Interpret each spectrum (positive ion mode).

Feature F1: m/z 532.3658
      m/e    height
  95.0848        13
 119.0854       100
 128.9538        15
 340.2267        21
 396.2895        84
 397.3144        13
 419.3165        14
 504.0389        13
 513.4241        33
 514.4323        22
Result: Fragments with one fitting formula: 119.0854 C9H11+, 95.0848 C7H11+. tR 626 s.

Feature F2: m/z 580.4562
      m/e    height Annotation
 125.0960         2
 221.1172         4 C13H17O3+
 237.1484         8 C14H21O3+
 256.2633         3
 265.1432        82 C15H21O4+
 270.2786         2
 304.2842         5 C17H38NO3+
 321.2057        11 C19H29O4+
 524.3940         5 C30H54NO6+ (loss of C4H8)
 580.4565       100 C34H62NO6+ (precursor)
Result: Best ion formula, uncertain: C34H62NO6+. A better scan would help confirm this. tR 598 s.

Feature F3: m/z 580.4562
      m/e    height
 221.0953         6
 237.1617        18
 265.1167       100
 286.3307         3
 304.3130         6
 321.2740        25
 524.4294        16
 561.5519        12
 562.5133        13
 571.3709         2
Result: Best ion formula, uncertain: C34H62NO6+. A better scan would help confirm this. Some main peaks are unassigned, so the spectrum may be mixed. tR 599 s.

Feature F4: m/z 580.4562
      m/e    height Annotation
 221.1174         5 C13H17O3+
 237.1486         4 C14H21O3+
 256.2637         3
 265.1433        94 C15H21O4+
 304.2844         6 C17H38NO3+
 321.2059        13 C19H29O4+
 342.1908         2
 524.3939         3
 580.4567       100 C34H62NO6+ (precursor)
Result: Best ion formula, uncertain: C34H62NO6+. A better scan would help confirm this. tR 589 s.

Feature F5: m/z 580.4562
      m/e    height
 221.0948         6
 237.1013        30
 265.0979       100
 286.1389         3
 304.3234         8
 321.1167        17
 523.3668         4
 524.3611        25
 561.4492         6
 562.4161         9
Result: Best ion formula, uncertain: C34H62NO6+. A better scan would help confirm this. Some main peaks are unassigned, so the spectrum may be mixed. tR 608 s.

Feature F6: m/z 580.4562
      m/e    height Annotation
 209.0809         2
 221.1171         4 C13H17O3+
 237.1485        17 C14H21O3+
 256.2635         2
 265.1433        65 C15H21O4+
 304.2844         5 C17H38NO3+
 321.2059         5 C19H29O4+
 523.3869         2
 524.3939         7 C30H54NO6+ (loss of C4H8)
 580.4566       100 C34H62NO6+ (precursor)
Result: Best ion formula, uncertain: C34H62NO6+. A better scan would help confirm this. tR 607 s.

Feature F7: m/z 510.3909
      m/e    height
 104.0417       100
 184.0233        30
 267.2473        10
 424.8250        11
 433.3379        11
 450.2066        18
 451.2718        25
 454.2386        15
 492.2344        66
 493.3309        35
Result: Best ion formula, uncertain: C26H57NO6P+. Some main peaks are unassigned, so the spectrum may be mixed. tR 595 s.

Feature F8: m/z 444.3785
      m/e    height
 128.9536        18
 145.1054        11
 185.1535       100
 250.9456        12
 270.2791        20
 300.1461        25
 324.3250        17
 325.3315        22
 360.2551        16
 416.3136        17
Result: Formula candidates: C24H50N3O4+ 0.11. tR 581 s.

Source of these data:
Species: Homo sapiens
This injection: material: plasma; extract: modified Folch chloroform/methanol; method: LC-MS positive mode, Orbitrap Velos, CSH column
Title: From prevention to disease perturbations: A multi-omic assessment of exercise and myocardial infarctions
